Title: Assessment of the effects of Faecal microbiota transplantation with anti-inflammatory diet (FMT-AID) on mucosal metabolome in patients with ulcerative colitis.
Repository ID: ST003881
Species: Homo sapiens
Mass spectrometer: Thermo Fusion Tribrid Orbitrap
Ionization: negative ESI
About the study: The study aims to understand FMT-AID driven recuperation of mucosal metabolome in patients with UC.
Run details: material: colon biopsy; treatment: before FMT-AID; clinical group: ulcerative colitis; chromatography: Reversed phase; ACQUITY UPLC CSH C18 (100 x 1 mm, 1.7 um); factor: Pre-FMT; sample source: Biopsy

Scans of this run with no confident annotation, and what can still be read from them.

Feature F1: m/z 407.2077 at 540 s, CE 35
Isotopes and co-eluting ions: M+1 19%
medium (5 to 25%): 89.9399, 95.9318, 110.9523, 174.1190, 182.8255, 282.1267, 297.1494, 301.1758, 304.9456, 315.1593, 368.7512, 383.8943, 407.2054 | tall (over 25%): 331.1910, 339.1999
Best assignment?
Tentatively Hydrocortisone, CC12CCC(=O)C=C1CCC1C2C(O)CC2(C)C1CCC2(O)C(=O)CO or a related isomer (C21H30O5, [M+HCOO]-). Likely class: Steroids and steroid derivatives. (p = 0.57).
Annotated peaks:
  297.1494 = C19H21O3-
  315.1593 = C19H23O4- (loss of C3H8O3)
  331.1910 = C20H27O4- (loss of C2H4O3)
  407.2054 = C22H31O7- precursor
Structure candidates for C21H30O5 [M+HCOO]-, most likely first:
  Hydrocortisone, CC12CCC(=O)C=C1CCC1C2C(O)CC2(C)C1CCC2(O)C(=O)CO (0.33)
  CC12CCC(=O)C=C1C(O)CC1C2CCC2(C)C1CCC2(O)C(=O)CO (0.06)
  CC12CCC(=O)C=C1CCC1C2CCC2(C)C(O)(C(=O)CO)CCC12O (0.04)
  none of these (0.57)

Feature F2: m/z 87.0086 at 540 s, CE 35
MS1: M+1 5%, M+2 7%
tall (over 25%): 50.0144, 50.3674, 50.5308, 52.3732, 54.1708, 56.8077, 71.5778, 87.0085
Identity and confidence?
The ion is C3H3O3-. May be an in-source fragment. Much of the strong signal is not assigned to this ion.

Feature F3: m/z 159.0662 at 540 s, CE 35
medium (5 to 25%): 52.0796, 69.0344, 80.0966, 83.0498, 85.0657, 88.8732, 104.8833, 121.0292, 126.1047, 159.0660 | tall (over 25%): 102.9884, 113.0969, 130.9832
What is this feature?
Best ion formula, uncertain: C7H11O4-. A better scan would help confirm this. Much of the strong signal is not assigned to this ion. The spectrum may be mixed.
